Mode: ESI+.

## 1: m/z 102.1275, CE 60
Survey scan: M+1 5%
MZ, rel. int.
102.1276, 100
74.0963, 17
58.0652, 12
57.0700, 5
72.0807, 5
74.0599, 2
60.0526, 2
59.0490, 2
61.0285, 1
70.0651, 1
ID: [M+H]+ of C6H15N; best candidate, uncertain: Triethylamine, CCN(CC)CC. Observed at 9.9 min.
Chance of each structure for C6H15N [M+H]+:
Triethylamine, CCN(CC)CC 0.61
something else 0.39
Annotated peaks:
57.0700: C4H9+ loss of C2H7N
58.0652: C3H8N+ loss of C3H8
72.0807: C4H10N+ loss of C2H6
74.0963: C4H12N+ loss of C2H4
102.1276: precursor

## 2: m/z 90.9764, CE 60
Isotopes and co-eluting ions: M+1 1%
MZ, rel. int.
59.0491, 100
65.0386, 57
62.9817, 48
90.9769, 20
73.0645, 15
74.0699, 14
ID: Precursor loses CO to 62.9817. Observed at 9.9 min.

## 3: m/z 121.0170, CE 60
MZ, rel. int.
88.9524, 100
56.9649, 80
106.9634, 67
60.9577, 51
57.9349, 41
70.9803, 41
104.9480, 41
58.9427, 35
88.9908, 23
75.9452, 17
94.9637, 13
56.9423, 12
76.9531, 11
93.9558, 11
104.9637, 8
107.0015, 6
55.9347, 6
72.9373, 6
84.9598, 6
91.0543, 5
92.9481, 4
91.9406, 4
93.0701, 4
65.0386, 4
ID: Reads as inorganic or metal-containing ion. The spectrum may be mixed. Observed at 10.0 min.

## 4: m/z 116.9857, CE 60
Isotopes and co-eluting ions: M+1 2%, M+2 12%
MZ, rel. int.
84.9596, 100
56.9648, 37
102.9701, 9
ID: Reads as inorganic or metal-containing ion. Observed at 9.9 min.

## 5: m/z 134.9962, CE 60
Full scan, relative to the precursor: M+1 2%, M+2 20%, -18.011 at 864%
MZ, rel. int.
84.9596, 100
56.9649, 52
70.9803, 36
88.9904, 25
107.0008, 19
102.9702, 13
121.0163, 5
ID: Probably not a sample metabolite as such: calcium adduct ion, CaC2H7O4+. Observed at 9.9 min.

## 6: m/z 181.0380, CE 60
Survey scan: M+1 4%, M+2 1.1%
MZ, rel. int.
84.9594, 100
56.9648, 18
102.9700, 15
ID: Reads as inorganic or metal-containing ion. Observed at 9.9 min.

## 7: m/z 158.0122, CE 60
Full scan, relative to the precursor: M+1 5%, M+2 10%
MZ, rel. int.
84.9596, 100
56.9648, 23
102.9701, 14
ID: Probably not a sample metabolite as such: calcium adduct ion, CaC4H8NO3+. Observed at 10.0 min.

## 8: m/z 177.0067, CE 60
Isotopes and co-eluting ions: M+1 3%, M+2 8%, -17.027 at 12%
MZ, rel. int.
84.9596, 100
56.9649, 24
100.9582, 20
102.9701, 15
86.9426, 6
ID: Reads as inorganic or metal-containing ion. Observed at 10.0 min.

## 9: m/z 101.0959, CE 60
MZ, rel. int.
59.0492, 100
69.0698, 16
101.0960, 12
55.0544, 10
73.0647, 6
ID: Likely formula C6H12O ([M+H]+, ion C6H13O+). Class: Organooxygen compounds. The spectrum may be mixed. Observed at 9.9 min.
Chance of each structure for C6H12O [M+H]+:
Methyl isobutyl ketone, CC(=O)CC(C)C 0.30
1-methoxypent-1-ene, CCCC=COC 0.21
1-methoxy-3-methylbut-1-ene, COC=CC(C)C 0.07
something else 0.42
Annotated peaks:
55.0544: C4H7+ loss of C2H6O
59.0492: C3H7O+ loss of C3H6
69.0698: C5H9+ loss of CH4O
73.0647: C4H9O+ loss of C2H4
101.0960: precursor

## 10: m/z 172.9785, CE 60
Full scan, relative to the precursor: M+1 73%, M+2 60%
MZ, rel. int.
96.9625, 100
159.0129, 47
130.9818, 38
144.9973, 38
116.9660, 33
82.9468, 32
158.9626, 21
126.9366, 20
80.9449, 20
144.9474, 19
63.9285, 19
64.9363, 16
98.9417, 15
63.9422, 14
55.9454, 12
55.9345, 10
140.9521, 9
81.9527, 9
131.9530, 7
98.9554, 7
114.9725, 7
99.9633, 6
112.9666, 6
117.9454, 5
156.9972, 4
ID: Reads as inorganic or metal-containing ion. Observed at 9.9 min.

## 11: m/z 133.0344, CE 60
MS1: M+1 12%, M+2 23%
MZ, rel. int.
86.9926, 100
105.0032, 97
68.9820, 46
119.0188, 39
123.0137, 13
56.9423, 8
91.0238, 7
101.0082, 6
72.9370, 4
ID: Probably not a sample metabolite as such: magnesium adduct ion, MgC3H9O4+. Observed at 9.9 min.

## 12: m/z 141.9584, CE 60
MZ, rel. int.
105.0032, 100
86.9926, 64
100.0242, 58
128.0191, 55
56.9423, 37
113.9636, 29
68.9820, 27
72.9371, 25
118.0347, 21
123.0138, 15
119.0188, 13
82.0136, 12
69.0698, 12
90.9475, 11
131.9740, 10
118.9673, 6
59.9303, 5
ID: Not annotated. The spectrum may be mixed. Observed at 9.9 min.

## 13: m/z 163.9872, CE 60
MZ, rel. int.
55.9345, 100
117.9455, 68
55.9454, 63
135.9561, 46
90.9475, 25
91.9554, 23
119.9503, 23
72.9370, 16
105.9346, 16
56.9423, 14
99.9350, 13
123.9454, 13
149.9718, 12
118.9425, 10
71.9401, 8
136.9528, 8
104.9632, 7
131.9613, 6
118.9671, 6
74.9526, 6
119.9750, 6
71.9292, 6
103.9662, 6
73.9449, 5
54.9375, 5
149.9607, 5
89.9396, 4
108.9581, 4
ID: Reads as inorganic or metal-containing ion. This scan alone may not settle the call. The spectrum may be mixed. Observed at 9.9 min.

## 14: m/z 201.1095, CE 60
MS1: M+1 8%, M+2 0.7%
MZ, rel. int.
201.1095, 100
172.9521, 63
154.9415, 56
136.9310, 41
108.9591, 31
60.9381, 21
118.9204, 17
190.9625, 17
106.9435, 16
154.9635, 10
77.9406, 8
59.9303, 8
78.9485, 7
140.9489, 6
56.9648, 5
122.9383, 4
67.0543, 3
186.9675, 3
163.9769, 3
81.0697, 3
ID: Reads as inorganic or metal-containing ion. Observed at 9.9 min.

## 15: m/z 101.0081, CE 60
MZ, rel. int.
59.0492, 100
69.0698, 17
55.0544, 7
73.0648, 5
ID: Unassigned. The spectrum may be mixed. Observed at 10.0 min.

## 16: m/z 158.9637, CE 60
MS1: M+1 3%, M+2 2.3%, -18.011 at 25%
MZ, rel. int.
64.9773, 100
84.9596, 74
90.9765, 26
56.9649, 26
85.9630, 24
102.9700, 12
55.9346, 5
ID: Reads as inorganic or metal-containing ion. Observed at 9.9 min.

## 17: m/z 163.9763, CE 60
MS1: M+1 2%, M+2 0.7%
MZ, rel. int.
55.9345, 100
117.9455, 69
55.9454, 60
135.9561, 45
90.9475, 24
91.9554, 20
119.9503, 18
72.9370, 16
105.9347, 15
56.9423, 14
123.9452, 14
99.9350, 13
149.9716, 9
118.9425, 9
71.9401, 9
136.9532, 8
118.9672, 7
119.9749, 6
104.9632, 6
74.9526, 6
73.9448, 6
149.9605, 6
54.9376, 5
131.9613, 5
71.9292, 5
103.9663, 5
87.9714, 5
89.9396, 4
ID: Reads as inorganic or metal-containing ion. Observed at 9.9 min.

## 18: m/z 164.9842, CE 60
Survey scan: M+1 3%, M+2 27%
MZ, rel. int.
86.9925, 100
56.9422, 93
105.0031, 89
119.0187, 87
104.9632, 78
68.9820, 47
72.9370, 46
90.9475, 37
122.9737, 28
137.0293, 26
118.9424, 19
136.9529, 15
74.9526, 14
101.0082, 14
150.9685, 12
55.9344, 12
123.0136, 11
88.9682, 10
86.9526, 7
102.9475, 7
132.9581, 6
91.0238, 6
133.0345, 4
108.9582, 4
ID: Reads as inorganic or metal-containing ion. Observed at 9.9 min.

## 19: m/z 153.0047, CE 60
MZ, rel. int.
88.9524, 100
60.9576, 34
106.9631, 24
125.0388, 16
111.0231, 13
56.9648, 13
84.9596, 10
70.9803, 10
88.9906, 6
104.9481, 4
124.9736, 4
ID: Reads as inorganic or metal-containing ion. The spectrum may be mixed. Observed at 9.9 min.

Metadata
Mass spectrometer: Thermo Q Exactive Orbitrap
Sample metadata: run type: standard; method: positive mode; material: cytokinins mix; chromatography: Reversed phase; ACQUITY UPLC BEH C18 (100 x 2.1mm,1.7um)
Dataset: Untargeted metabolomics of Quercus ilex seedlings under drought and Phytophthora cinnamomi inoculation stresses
